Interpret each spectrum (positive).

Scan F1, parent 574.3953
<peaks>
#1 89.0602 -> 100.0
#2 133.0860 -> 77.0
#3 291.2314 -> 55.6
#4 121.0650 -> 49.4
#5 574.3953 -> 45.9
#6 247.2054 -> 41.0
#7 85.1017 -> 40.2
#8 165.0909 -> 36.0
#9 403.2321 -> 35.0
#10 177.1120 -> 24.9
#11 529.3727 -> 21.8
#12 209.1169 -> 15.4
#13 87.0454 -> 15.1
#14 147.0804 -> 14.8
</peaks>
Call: Tentatively CCCCCCCCCc1ccc(OCCOCCOCCOCCOCCOCCOCCC(=O)O)cc1 or a related isomer (C30H52O9, [M+NH4]+). RT 5.6 min.
Candidates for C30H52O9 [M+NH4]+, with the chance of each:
  CCCCCCCCCc1ccc(OCCOCCOCCOCCOCCOCCOCCC(=O)O)cc1: 0.29
  CCCCCCCCCc1ccc(OCCOCCOCCOCCOCCOCCOCCOC=O)cc1 (in silico): 0.04
  not listed: 0.67
Peak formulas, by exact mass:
  85.1017 C6H13+
  89.0602 C4H9O2+
  121.0650 C8H9O+
  133.0860 C6H13O3+
  147.0804 C10H11O+
  165.0909 C10H13O2+
  177.1120 C8H17O4+
  209.1169 C12H17O3+
  247.2054 C17H27O+
  574.3953 C30H56NO9+ (precursor)

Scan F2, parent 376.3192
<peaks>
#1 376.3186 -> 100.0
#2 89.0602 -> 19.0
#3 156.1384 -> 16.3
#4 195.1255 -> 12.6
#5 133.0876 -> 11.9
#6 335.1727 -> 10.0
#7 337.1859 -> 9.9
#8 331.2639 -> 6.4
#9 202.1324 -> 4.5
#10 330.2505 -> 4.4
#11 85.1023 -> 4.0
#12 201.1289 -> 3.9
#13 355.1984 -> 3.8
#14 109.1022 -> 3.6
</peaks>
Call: By mass alone: 156.1384 C9H18NO+, 89.0602 C4H9O2+. RT 5.6 min.

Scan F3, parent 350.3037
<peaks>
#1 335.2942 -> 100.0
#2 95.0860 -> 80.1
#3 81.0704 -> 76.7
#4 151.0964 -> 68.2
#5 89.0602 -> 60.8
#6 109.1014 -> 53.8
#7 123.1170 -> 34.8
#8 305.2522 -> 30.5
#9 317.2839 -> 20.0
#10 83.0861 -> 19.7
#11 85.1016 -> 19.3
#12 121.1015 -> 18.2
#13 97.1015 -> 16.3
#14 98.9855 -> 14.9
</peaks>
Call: Ion formula probably C20H41NNaO2+. This ion alone may not settle the call. RT 5.6 min.
Peak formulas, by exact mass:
  81.0704 C6H9+
  83.0861 C6H11+
  85.1016 C6H13+
  95.0860 C7H11+
  97.1015 C7H13+
  109.1014 C8H13+
  121.1015 C9H13+
  123.1170 C9H15+

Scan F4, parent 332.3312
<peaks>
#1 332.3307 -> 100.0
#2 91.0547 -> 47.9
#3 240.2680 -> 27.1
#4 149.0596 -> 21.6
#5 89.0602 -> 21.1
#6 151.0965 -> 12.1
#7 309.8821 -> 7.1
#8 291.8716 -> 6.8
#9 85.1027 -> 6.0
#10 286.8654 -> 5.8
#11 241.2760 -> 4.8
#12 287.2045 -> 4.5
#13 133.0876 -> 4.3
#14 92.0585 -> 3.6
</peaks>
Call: Composition C23H42N+; not identified further. A better scan would help confirm this. RT 5.6 min.

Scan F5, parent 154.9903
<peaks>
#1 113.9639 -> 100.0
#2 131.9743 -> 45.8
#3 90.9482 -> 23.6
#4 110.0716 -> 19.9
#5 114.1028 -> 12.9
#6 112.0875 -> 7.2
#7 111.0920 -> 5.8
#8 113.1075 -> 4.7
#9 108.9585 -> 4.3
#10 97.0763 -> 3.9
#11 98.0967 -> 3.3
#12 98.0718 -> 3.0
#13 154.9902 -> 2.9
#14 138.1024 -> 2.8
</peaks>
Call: Likely iron adduct ion: FeC4H7N2O+. RT 5.6 min.

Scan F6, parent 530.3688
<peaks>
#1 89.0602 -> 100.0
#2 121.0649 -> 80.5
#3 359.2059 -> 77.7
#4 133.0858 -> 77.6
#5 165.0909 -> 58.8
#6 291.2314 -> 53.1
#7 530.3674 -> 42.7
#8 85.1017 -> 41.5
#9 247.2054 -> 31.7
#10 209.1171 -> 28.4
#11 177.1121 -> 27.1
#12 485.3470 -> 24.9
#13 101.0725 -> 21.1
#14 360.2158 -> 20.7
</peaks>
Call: By mass alone: 133.0858 C6H13O3+, 121.0649 C8H9O+, 89.0602 C4H9O2+, 85.1017 C6H13+. RT 5.6 min.

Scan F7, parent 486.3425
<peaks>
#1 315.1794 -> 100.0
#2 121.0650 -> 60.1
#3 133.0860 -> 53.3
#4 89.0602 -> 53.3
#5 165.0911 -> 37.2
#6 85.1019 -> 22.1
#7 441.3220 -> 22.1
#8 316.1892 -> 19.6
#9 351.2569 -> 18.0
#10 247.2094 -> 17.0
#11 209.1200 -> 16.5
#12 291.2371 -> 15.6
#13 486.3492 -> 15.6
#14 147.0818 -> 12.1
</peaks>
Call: C26H48NO7+; most likely C26H44O7 as [M+NH4]+. No structure assigned. RT 5.6 min.
Candidates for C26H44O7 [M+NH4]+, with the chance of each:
  CCCCCCCCCc1ccc(OCCOCCOCCOCCOCCC(=O)O)cc1: 0.13
  not listed: 0.87
Peak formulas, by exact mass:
  85.1019 C6H13+
  121.0650 C8H9O+
  165.0911 C10H13O2+
  209.1200 C15H15N+•
  351.2569 C24H33NO+•
  441.3220 C25H45O6+ (CH3NO lost)
  486.3492 C26H48NO7+ (precursor)

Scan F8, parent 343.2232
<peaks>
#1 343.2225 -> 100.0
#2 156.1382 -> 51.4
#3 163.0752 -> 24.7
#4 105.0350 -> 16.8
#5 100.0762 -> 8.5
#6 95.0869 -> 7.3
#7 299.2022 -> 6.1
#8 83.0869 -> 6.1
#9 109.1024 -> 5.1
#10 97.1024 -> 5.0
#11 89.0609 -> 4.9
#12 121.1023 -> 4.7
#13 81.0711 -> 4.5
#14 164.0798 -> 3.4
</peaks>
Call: Ion formula probably C17H31N2O5+. A better scan would help confirm this. RT 5.7 min.
Peak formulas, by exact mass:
  100.0762 C5H10NO+
  109.1024 C8H13+
  121.1023 C9H13+
  156.1382 C9H18NO+
  163.0752 C10H11O2+
  343.2225 C17H31N2O5+ (precursor)

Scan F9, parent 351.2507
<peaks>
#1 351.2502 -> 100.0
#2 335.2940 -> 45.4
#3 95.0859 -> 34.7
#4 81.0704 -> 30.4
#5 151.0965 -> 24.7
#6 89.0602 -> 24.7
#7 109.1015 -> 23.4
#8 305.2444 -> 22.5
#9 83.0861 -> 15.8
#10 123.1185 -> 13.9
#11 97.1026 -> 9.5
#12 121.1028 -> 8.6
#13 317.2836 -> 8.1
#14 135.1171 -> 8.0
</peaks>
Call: C19H36NaO4+; most likely C19H36O4 as [M+Na]+. No structure assigned. RT 5.7 min.
Peak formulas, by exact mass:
  81.0704 C6H9+
  83.0861 C6H11+
  95.0859 C7H11+
  109.1015 C8H13+
  135.1171 C10H15+
  151.0965 C6H15O4+
  351.2502 C19H36NaO4+ (precursor)

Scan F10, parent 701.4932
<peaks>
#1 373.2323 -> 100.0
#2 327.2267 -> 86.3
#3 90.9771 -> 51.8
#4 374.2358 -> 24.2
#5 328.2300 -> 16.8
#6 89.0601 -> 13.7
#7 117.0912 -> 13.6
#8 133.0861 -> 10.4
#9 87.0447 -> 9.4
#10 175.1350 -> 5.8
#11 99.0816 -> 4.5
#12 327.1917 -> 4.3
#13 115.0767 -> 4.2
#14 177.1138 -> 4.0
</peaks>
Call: By mass alone: 133.0861 C6H13O3+, 117.0912 C6H13O2+, 89.0601 C4H9O2+, 87.0447 C4H7O2+. RT 5.7 min.

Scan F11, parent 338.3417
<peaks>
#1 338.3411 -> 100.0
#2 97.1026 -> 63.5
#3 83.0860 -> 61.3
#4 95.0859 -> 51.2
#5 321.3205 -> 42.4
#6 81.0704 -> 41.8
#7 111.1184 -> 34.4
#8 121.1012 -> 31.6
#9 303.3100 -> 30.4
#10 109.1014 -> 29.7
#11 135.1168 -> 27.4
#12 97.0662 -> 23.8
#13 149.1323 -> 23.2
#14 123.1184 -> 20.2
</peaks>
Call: Composition C22H44NO+; not identified further. Likely class: Fatty Acyls. RT 5.7 min.
Peak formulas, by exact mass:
  81.0704 C6H9+
  83.0860 C6H11+
  95.0859 C7H11+
  109.1014 C8H13+
  121.1012 C9H13+
  135.1168 C10H15+
  149.1323 C11H17+
  338.3411 C22H44NO+ (precursor)

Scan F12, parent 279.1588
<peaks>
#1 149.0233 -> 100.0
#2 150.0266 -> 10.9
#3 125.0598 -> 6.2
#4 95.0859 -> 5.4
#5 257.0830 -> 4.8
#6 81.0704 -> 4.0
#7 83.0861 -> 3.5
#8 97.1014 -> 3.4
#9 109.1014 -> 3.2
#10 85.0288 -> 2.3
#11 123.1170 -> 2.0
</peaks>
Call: C16H23O4+; most likely C16H22O4 as [M+H]+. No structure assigned. RT 5.7 min.
Candidates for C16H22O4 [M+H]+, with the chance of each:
  Dibutyl phthalate, CCCCOC(=O)c1ccccc1C(=O)OCCCC: 0.30
  Diisobutyl phthalate, CC(C)COC(=O)c1ccccc1C(=O)OCC(C)C: 0.08
  not listed: 0.62
Peak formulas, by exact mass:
  81.0704 C6H9+
  95.0859 C7H11+
  125.0598 C7H9O2+
  149.0233 C8H5O3+

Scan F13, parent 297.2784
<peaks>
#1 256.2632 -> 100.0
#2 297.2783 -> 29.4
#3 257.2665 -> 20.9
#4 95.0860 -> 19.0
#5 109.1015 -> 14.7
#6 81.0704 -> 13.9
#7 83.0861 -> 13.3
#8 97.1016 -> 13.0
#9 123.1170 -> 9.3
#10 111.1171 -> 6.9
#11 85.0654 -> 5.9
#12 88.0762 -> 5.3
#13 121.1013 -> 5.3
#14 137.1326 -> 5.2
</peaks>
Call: C19H37O2+; most likely C19H36O2 as [M+H]+. No structure assigned. Some main peaks are unassigned, so the spectrum may be mixed. RT 5.7 min.

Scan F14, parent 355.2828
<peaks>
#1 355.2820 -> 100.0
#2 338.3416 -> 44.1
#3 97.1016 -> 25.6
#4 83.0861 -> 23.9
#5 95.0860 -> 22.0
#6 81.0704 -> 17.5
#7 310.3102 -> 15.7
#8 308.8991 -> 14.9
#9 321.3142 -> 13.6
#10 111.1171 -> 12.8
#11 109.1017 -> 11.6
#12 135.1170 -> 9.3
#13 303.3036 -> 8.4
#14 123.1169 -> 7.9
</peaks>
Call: Ion formula probably C19H40NaO4+. A better scan would help confirm this. RT 5.7 min.

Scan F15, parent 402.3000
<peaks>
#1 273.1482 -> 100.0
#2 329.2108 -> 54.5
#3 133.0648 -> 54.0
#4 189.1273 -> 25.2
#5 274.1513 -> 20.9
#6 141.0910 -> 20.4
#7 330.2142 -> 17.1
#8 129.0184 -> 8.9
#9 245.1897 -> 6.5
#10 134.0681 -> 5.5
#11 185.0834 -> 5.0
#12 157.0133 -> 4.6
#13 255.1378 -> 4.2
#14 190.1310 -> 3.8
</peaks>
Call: By mass alone: 141.0910 C8H13O2+, 133.0648 C9H9O+, 129.0184 C5H5O4+. RT 5.7 min.

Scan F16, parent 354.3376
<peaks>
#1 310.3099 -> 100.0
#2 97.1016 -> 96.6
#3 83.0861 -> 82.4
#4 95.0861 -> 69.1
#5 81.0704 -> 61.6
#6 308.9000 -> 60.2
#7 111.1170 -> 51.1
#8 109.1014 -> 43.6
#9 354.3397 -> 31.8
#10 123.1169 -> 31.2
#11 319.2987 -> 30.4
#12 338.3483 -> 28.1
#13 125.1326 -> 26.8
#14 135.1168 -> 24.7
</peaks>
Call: By mass alone: 135.1168 C10H15+, 125.1326 C9H17+, 123.1169 C9H15+, 111.1170 C8H15+, 109.1014 C8H13+, 97.1016 C7H13+, 95.0861 C7H11+, 83.0861 C6H11+, 81.0704 C6H9+. RT 5.7 min.

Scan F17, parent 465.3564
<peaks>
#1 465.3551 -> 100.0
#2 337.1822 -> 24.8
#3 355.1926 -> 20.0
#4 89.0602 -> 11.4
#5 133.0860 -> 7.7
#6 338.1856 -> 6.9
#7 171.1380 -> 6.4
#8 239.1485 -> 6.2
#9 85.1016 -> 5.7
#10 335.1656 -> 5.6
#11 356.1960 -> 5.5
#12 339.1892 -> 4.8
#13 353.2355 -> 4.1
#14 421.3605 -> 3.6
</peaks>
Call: By mass alone: 171.1380 C10H19O2+, 133.0860 C6H13O3+, 89.0602 C4H9O2+, 85.1016 C6H13+. RT 5.7 min.

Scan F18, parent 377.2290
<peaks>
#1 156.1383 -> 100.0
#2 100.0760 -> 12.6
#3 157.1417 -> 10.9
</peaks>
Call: Formula candidates: C17H33N2O7+ (73% of fragment height). By mass alone: 156.1383 C9H18NO+, 100.0760 C5H10NO+. RT 5.8 min.

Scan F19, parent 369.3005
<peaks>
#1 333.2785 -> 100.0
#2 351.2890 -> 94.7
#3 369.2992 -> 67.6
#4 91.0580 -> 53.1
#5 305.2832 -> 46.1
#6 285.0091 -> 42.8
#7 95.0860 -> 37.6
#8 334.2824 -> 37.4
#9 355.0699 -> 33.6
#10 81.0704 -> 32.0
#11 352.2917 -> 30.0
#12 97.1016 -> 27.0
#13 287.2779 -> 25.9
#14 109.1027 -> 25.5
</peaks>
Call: C22H41O4+; most likely C22H40O4 as [M+H]+. No structure assigned. RT 5.8 min.

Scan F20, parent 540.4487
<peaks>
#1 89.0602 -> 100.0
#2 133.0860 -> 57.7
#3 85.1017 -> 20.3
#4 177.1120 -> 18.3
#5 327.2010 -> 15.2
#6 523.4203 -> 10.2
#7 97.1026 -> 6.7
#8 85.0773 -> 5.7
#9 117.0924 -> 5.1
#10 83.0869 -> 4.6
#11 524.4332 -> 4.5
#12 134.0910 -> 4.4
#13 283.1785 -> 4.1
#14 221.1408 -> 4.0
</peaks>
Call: Tentatively CCCCCCCCCCCCCCOCCOCCOCCOCCOCCOCCOCCO or a related isomer (C28H58O8, [M+NH4]+). RT 5.8 min.
Candidates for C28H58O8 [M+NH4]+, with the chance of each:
  CCCCCCCCCCCCCCOCCOCCOCCOCCOCCOCCOCCO: 0.53
  not listed: 0.47
Peak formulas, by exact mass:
  85.1017 C6H13+
  523.4203 C28H59O8+ (NH3 lost)

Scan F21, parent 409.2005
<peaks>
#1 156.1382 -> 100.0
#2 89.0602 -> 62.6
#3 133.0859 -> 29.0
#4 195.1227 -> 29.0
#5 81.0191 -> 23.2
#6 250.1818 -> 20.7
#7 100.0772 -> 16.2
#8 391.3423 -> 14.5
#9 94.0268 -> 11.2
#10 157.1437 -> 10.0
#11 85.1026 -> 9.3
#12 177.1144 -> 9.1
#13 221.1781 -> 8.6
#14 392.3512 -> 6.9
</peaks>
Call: By mass alone: 133.0859 C6H13O3+, 89.0602 C4H9O2+. RT 5.8 min.

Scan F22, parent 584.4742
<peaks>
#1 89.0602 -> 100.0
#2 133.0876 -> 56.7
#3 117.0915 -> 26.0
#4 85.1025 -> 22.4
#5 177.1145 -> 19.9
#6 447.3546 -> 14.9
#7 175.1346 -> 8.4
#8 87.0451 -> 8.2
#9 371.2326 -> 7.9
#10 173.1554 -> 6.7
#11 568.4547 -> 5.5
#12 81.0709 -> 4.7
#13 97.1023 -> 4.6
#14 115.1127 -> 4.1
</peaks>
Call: C30H66NO9+; most likely C30H62O9 as [M+NH4]+. No structure assigned. A better scan would help confirm this. RT 5.8 min.
Peak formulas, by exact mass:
  81.0709 C6H9+
  87.0451 C4H7O2+
  89.0602 C4H9O2+
  97.1023 C7H13+
  115.1127 C7H15O+
  117.0915 C6H13O2+
  177.1145 C11H15NO+•

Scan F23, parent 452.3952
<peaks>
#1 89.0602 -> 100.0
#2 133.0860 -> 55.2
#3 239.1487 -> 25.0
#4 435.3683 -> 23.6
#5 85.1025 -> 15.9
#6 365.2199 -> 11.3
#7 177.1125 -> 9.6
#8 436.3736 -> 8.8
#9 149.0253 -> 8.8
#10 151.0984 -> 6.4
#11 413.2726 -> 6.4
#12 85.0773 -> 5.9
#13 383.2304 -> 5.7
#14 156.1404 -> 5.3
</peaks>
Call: Tentatively CCCCCCCCCCCCCCOCCOCCOCCOCCOCCO or a related isomer (C24H50O6, [M+NH4]+). RT 5.8 min.
Candidates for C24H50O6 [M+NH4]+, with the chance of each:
  CCCCCCCCCCCCCCOCCOCCOCCOCCOCCO: 0.55
  not listed: 0.45
Peak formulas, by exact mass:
  239.1487 C10H23O6+
  435.3683 C24H51O6+ (NH3 lost)

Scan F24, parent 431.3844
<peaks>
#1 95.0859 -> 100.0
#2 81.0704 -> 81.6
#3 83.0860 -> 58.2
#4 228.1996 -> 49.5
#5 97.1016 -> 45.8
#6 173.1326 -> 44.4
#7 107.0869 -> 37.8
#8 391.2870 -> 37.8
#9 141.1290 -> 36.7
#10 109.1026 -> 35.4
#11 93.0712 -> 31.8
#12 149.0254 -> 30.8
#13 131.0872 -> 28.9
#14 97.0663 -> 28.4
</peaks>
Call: Ion formula probably C24H51N2O4+. This ion alone may not settle the call. RT 5.8 min.

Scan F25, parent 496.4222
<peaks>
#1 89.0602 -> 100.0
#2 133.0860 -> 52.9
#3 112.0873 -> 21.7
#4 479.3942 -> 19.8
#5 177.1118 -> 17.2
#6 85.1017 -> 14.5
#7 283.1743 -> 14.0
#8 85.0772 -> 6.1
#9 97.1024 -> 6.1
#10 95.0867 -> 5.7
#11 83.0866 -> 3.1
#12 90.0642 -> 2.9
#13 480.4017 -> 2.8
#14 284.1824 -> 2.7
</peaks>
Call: Tentatively 3,6,9,12,15,18-Hexaoxadotriacontan-1-ol, CCCCCCCCCCCCCCOCCOCCOCCOCCOCCOCCO or a related isomer (C26H54O7, [M+NH4]+). Likely class: Organooxygen compounds. RT 5.8 min.
Candidates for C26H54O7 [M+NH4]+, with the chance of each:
  3,6,9,12,15,18-Hexaoxadotriacontan-1-ol, CCCCCCCCCCCCCCOCCOCCOCCOCCOCCOCCO: 0.58
  not listed: 0.42
Peak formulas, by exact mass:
  85.1017 C6H13+
  95.0867 C7H11+
  479.3942 C26H55O7+ (NH3 lost)

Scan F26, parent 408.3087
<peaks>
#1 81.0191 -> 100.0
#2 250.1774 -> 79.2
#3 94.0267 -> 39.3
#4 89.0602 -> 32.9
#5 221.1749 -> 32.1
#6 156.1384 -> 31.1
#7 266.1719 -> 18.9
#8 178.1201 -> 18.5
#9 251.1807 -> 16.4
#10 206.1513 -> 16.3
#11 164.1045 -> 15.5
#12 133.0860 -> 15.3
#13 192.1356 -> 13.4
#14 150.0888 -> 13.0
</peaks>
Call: By mass alone: 156.1384 C9H18NO+, 133.0860 C6H13O3+, 89.0602 C4H9O2+. RT 5.8 min.

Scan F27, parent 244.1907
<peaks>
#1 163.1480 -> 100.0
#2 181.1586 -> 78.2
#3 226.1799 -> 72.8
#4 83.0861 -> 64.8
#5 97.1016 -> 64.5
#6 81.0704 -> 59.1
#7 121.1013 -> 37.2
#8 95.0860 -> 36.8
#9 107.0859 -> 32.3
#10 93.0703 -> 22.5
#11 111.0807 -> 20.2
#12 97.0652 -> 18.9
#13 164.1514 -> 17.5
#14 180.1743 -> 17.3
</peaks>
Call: C13H26NO3+; most likely C13H25NO3 as [M+H]+. No structure assigned. RT 5.8 min.
Candidates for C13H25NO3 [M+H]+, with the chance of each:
  13-amino-13-oxotridecanoic acid, NC(=O)CCCCCCCCCCCC(=O)O (in silico): 0.14
  not listed: 0.86
Peak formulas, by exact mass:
  81.0704 C6H9+
  83.0861 C6H11+
  93.0703 C7H9+
  95.0860 C7H11+
  97.0652 C6H9O+
  97.1016 C7H13+
  107.0859 C8H11+
  111.0807 C7H11O+
  121.1013 C9H13+
  163.1480 C12H19+ (CH7NO3 lost)
  180.1743 C12H22N+ (CH2O2 + H2O lost)
  181.1586 C12H21O+ (CH5NO2 lost)
  226.1799 C13H24NO2+ (H2O lost)

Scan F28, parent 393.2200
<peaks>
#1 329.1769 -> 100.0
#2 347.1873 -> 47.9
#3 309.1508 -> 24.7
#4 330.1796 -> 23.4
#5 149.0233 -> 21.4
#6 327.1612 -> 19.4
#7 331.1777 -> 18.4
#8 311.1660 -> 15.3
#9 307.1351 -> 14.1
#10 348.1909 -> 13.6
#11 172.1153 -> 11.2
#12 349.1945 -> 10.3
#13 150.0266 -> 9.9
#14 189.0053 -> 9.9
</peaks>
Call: Likely calcium adduct ion: CaC15H37N4O3S+. RT 5.8 min.

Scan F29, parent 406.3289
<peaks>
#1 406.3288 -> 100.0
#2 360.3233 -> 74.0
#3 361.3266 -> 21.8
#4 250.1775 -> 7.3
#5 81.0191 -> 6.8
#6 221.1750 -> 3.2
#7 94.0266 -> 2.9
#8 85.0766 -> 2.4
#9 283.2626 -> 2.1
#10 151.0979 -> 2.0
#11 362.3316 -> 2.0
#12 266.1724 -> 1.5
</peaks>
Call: Composition C23H45NNaO3+; not identified further. This ion alone may not settle the call. RT 5.8 min.

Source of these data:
Listed for the study as a whole: Homo sapiens, environmental samples
Instrument: Orbitrap (Q-Exactive)
Study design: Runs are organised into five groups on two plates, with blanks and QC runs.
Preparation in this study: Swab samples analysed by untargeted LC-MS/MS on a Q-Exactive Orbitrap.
Material: swab
